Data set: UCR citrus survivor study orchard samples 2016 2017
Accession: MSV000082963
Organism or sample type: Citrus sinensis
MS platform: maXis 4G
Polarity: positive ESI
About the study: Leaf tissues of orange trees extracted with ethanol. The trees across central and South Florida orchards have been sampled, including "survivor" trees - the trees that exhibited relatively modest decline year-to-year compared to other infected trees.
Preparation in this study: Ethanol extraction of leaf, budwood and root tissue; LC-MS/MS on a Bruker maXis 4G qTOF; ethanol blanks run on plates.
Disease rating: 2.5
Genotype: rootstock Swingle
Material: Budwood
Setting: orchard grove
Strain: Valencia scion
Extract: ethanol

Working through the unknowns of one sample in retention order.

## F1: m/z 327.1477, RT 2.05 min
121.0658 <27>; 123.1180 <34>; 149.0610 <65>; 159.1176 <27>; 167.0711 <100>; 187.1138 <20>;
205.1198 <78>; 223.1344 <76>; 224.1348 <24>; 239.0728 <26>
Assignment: Fragments with one fitting formula: 159.1176 C12H15+, 123.1180 C9H15+. No confident formula. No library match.

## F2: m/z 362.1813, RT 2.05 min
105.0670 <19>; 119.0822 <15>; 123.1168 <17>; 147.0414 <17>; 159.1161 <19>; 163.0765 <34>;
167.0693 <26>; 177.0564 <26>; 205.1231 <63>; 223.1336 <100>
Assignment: C16H28NO8+; most likely C16H24O8 as [M+NH4]+. No structure assigned. This scan alone may not settle the call.
Peak formulas, by exact mass: 223.1336 = C13H19O3+ (C3H9NO5 lost) | 205.1231 = C13H17O2+ (C3H11NO6 lost) | 177.0564 = C10H9O3+ (C6H19NO5 lost) | 167.0693 = C9H11O3+ (C7H17NO5 lost) | 163.0765 = C10H11O2+ (C6H17NO6 lost) | 159.1161 = C12H15+ | 123.1168 = C9H15+

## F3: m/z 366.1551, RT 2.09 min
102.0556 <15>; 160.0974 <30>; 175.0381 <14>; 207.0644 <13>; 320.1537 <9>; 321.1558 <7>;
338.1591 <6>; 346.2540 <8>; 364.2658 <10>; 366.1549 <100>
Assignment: Composition C18H24NO7+; not identified further. This scan alone may not settle the call.
Possible structures for C18H23NO7 [M+H]+ (probability): COc1cc(C=CC(=O)OC2CC(C(=O)[O-])[N+](C)(C)C2)cc(OC)c1O (in silico): 14% | COc1cc(C=CC(=O)OC2CCN(C)C(C(=O)O)C2)cc(OC)c1O (in silico): 3% | none of these: 83%
Peak formulas, by exact mass: 366.1549 = C18H24NO7+ (precursor) | 338.1591 = C17H24NO6+ (CO lost) | 207.0644 = C11H11O4+ (C7H13NO3 lost) | 175.0381 = C10H7O3+ (C8H17NO4 lost) | 160.0974 = C7H14NO3+ | 102.0556 = C4H8NO2+

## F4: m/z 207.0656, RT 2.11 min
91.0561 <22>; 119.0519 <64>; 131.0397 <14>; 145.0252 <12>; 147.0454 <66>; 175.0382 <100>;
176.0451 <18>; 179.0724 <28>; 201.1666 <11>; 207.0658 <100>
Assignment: Composition C11H11O4+; not identified further. This scan alone may not settle the call.

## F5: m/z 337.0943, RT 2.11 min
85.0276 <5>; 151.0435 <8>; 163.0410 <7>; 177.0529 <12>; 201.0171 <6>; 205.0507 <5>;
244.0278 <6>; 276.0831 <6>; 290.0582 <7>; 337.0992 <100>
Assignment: Mass differences fit C5H8O4 to 205.0507. No confident formula. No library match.

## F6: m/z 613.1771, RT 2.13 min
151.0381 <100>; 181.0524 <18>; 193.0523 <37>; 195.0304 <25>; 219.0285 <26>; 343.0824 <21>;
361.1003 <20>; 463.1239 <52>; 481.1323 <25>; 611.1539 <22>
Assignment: Tentative composition C27H33O16+.
Peak formulas, by exact mass: 481.1323 = C22H25O12+ (C5H8O4 lost) | 463.1239 = C22H23O11+ (C5H10O5 lost) | 361.1003 = C11H21O13+ | 343.0824 = C18H15O7+ | 219.0285 = C11H7O5+ | 195.0304 = C9H7O5+ | 151.0381 = C8H7O3+

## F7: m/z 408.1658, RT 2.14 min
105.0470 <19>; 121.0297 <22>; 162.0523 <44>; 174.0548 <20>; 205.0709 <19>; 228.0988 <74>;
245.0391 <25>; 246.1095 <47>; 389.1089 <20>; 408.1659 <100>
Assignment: Tentative composition C20H26NO8+. This scan alone may not settle the call.
Peak formulas, by exact mass: 408.1659 = C20H26NO8+ (precursor) | 205.0709 = C8H13O6+ | 174.0548 = C10H8NO2+ | 121.0297 = C7H5O2+

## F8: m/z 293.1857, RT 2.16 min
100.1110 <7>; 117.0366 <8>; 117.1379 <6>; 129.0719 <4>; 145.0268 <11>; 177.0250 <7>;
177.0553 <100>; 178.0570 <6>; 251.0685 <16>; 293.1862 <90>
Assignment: C16H25N2O3+; most likely C16H24N2O3 as [M+H]+. No structure assigned. This scan alone may not settle the call.
Possible structures for C16H24N2O3 [M+H]+ (probability): COc1cc(C=CC(=O)NCCCCCCN)ccc1O (in silico): 7% | CNCCCCCNC(=O)C=Cc1ccc(O)c(OC)c1 (in silico): 7% | none of these: 86%
Peak formulas, by exact mass: 293.1862 = C16H25N2O3+ (precursor) | 177.0553 = C10H9O3+ (C6H16N2 lost) | 117.1379 = C6H17N2+ (C10H8O3 lost) | 100.1110 = C6H14N+ (C10H11NO3 lost)

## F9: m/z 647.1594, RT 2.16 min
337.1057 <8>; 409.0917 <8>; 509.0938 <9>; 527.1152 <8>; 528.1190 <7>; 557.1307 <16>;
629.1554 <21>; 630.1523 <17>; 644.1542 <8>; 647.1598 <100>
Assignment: Tentative composition C28H32NaO16+.

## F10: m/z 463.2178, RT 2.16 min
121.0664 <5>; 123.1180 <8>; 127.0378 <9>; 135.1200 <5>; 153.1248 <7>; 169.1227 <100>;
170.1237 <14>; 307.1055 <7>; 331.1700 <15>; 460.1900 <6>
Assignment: Tentative composition C21H35O11+.
Peak formulas, by exact mass: 307.1055 = C12H19O9+ (C9H16O2 lost) | 169.1227 = C10H17O2+ | 127.0378 = C6H7O3+ | 123.1180 = C9H15+ | 121.0664 = C8H9O+

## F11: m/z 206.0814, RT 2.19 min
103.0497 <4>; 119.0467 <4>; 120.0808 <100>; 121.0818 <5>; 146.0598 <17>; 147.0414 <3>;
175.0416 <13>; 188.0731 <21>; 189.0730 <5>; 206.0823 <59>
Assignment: C11H12NO3+; most likely C11H11NO3 as [M+H]+. No structure assigned. This scan alone may not settle the call.
Peak formulas, by exact mass: 206.0823 = C11H12NO3+ (precursor) | 146.0598 = C9H8NO+ (C2H4O2 lost) | 120.0808 = C8H10N+ (C3H2O3 lost)

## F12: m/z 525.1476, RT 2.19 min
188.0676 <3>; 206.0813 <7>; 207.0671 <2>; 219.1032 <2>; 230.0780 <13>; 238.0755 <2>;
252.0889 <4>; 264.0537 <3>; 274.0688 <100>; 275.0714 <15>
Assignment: [2M+Na]+ of C12H13NO5, probably n-carboxyacetyl-d-phenylalanine, O=C(O)CC(=O)NC(Cc1ccccc1)C(=O)O. Class: Carboxylic acids and derivatives. Another ion of the same compound would help confirm this.
Peak formulas, by exact mass: 274.0688 = C12H13NNaO5+ | 230.0780 = C11H13NNaO3+ | 206.0813 = C11H12NO3+

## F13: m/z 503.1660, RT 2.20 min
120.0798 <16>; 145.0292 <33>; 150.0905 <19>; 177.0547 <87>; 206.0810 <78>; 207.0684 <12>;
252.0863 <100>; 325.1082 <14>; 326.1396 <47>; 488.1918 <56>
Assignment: C24H27N2O10+; most likely C12H13NO5 as [2M+H]+. No structure assigned. Another ion of the same compound would help confirm this.
Peak formulas, by exact mass: 326.1396 = C19H20NO4+ (C5H7NO6 lost) | 325.1082 = C19H17O5+ (C5H10N2O5 lost) | 252.0863 = C12H14NO5+ | 206.0810 = C11H12NO3+ | 177.0547 = C10H9O3+ | 150.0905 = C9H12NO+ | 145.0292 = C9H5O2+ | 120.0798 = C8H10N+

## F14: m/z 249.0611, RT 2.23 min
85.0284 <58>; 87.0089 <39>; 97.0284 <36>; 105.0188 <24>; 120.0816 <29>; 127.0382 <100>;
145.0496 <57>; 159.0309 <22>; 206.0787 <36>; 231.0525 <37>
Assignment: Mass differences fit H2O to 231.0525. Formula candidates: C10H9N4O4+ 0.73. If right, neutral C10H8N4O4, [M+H]+. Assuming C10H9N4O4+: assigned ions: 231.0525 C10H7N4O3+, 127.0382 C6H7O3+, 97.0284 C5H5O2+, 87.0089 C3H3O3+, 85.0284 C4H5O2+. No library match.

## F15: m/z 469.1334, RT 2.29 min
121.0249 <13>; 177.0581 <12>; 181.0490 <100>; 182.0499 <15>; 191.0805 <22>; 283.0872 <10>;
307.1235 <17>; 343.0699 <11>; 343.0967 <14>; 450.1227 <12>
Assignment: Tentative composition C21H25O12+. This scan alone may not settle the call.

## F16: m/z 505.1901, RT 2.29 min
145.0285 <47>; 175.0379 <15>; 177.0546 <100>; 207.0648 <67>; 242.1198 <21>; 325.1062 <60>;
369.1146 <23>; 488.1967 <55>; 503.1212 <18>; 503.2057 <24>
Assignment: C22H33O13+; most likely C22H32O13 as [M+H]+. No structure assigned. This scan alone may not settle the call.
Possible structures for C22H32O13 [M+H]+ (probability): COc1cc(C=CC(=O)OCC2OC(OCC(C)(O)C(O)CO)C(O)C(O)C2O)cc(OC)c1O: 15% | COc1cc(C=CC(=O)OCC2OC(OCC(O)C(C)(O)CO)C(O)C(O)C2O)cc(OC)c1O: 9% | none of these: 76%
Peak formulas, by exact mass: 325.1062 = C19H17O5+ (C3H16O8 lost) | 207.0648 = C11H11O4+ | 177.0546 = C10H9O3+ | 175.0379 = C10H7O3+ | 145.0285 = C9H5O2+

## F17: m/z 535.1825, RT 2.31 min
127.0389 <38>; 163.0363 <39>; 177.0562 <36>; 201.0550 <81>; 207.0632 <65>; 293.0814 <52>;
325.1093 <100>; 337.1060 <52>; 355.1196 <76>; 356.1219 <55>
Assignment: Mass differences fit C6H12O6 to 355.1196. No confident formula. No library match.

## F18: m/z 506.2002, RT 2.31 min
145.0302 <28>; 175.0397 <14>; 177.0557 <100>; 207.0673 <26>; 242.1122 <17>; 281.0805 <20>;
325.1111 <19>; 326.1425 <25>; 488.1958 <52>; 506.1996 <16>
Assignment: Tentative composition C25H32NO10+. This scan alone may not settle the call.
Peak formulas, by exact mass: 506.1996 = C25H32NO10+ (precursor) | 488.1958 = C25H30NO9+ (H2O lost) | 326.1425 = C12H24NO9+ (C13H8O lost) | 281.0805 = C17H13O4+ | 207.0673 = C11H11O4+ | 177.0557 = C10H9O3+ | 175.0397 = C10H7O3+

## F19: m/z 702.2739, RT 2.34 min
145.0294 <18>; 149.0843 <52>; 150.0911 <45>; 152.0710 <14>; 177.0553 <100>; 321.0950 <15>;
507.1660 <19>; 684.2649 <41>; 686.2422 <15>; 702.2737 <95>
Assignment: Mass differences fit H2O to 684.2649. Formula candidates: C33H45NNaO14+ 0.24. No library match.

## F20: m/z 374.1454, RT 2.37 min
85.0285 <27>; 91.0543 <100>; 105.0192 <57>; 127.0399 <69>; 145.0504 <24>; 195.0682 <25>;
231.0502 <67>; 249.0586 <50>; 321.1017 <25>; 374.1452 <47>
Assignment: Fragments with one fitting formula: 91.0543 C7H7+, 85.0285 C4H5O2+. Commonly read as 91.0543 (benzyl or tropylium), though other structures fit. No confident formula. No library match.

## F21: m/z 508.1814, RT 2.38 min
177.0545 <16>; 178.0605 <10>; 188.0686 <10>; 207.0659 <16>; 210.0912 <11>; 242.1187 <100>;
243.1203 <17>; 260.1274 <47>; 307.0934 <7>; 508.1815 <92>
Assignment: C24H30NO11+; most likely C24H29NO11 as [M+H]+. No structure assigned.
Peak formulas, by exact mass: 508.1815 = C24H30NO11+ (precursor) | 260.1274 = C15H18NO3+ | 242.1187 = C15H16NO2+ | 210.0912 = C14H12NO+ | 207.0659 = C11H11O4+ | 177.0545 = C10H9O3+

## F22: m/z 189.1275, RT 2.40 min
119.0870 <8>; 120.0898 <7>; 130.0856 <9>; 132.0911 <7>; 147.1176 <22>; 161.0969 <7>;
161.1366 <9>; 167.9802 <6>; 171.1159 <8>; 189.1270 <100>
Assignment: C13H17O+; most likely C13H16O as [M+H]+. No structure assigned.

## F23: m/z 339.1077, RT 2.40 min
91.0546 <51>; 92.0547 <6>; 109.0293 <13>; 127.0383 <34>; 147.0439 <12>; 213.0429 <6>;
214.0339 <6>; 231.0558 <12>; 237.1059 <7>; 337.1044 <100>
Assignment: Tentative composition C16H19O8+.

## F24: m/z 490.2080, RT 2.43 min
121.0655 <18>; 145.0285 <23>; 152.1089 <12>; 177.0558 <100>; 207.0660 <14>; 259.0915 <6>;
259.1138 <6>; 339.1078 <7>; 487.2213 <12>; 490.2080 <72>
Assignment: Tentative composition C25H32NO9+.
Peak formulas, by exact mass: 490.2080 = C25H32NO9+ (precursor) | 339.1078 = C16H19O8+ (C9H13NO lost) | 259.1138 = C19H15O+ | 207.0660 = C11H11O4+ | 177.0558 = C10H9O3+ | 145.0285 = C9H5O2+ | 121.0655 = C8H9O+

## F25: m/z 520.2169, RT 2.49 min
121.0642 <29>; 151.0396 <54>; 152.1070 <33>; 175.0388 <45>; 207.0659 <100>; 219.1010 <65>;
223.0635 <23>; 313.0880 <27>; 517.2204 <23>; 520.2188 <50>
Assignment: C26H34NO10+; most likely C26H33NO10 as [M+H]+. No structure assigned. This scan alone may not settle the call.
Possible structures for C26H33NO10 [M+H]+ (probability): CNCCc1ccc(OC2OC(COC(=O)C=Cc3cc(OC)c(O)c(OC)c3)C(O)C(O)C2O)cc1 (in silico): 19% | none of these: 81%
Peak formulas, by exact mass: 520.2188 = C26H34NO10+ (precursor) | 219.1010 = C13H15O3+ | 207.0659 = C11H11O4+ | 175.0388 = C10H7O3+ | 152.1070 = C9H14NO+ | 151.0396 = C8H7O3+ | 121.0642 = C8H9O+

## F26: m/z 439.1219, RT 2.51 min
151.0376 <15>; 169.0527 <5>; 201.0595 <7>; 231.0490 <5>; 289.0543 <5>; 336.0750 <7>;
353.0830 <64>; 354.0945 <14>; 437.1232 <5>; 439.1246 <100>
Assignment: C18H24NaO11+; most likely C18H24O11 as [M+Na]+. No structure assigned. This scan alone may not settle the call.
Possible structures for C18H24O11 [M+Na]+ (probability): COc1cc(C(=O)OCC2OC(OC(C)(C)C(=O)O)C(O)C(O)C2O)ccc1O (in silico): 16% | none of these: 84%
Peak formulas, by exact mass: 439.1246 = C18H24NaO11+ (precursor) | 353.0830 = C14H18NaO9+ (C4H6O2 lost) | 201.0595 = C5H13O8+ | 151.0376 = C6H8NaO3+

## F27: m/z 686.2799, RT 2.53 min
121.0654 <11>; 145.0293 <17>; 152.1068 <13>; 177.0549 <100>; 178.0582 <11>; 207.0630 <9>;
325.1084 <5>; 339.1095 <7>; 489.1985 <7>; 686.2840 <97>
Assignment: C35H44NO13+; most likely C35H43NO13 as [M+H]+. No structure assigned.
Peak formulas, by exact mass: 686.2840 = C35H44NO13+ (precursor) | 489.1985 = C22H33O12+ (C13H11NO lost) | 339.1095 = C16H19O8+ | 325.1084 = C19H17O5+ | 177.0549 = C10H9O3+ | 152.1068 = C9H14NO+ | 145.0293 = C9H5O2+ | 121.0654 = C8H9O+

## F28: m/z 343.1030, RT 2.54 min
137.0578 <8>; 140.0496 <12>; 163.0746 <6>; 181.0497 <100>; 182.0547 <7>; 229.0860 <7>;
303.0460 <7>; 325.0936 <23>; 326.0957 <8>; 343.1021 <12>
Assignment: C15H19O9+; most likely C15H18O9 as [M+H]+. No structure assigned.
Peak formulas, by exact mass: 343.1021 = C15H19O9+ (precursor) | 325.0936 = C15H17O8+ (H2O lost) | 229.0860 = C14H13O3+ (CH6O6 lost) | 181.0497 = C9H9O4+ (C6H10O5 lost) | 163.0746 = C10H11O2+ (C5H8O7 lost)

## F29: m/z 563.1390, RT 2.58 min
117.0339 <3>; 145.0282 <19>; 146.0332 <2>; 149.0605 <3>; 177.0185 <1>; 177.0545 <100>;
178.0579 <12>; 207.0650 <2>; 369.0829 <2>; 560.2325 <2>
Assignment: Tentative composition C26H27O14+.
Possible structures for C26H26O14 [M+H]+ (probability): COc1cc(C=CC(=O)OC(C(=O)O)C(O)C(OC(=O)C=Cc2ccc(O)c(OC)c2)C(O)C(=O)O)ccc1O: 26% | COc1cc(C=CC(=O)OC(C(=O)O)C(O)C(O)C(OC(=O)C=Cc2ccc(O)c(OC)c2)C(=O)O)ccc1O (in silico): 9% | none of these: 65%
Peak formulas, by exact mass: 177.0545 = C10H9O3+ | 145.0282 = C9H5O2+

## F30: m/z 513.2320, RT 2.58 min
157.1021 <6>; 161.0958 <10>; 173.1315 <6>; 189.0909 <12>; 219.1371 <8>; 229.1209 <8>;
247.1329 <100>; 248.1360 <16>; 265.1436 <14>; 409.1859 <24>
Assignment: C25H37O11+; most likely C25H36O11 as [M+H]+. No structure assigned.
Peak formulas, by exact mass: 409.1859 = C21H29O8+ (C4H8O3 lost) | 265.1436 = C15H21O4+ | 247.1329 = C15H19O3+ | 229.1209 = C15H17O2+ | 219.1371 = C14H19O2+ | 189.0909 = C12H13O2+ | 173.1315 = C13H17+ | 161.0958 = C11H13O+ | 157.1021 = C12H13+
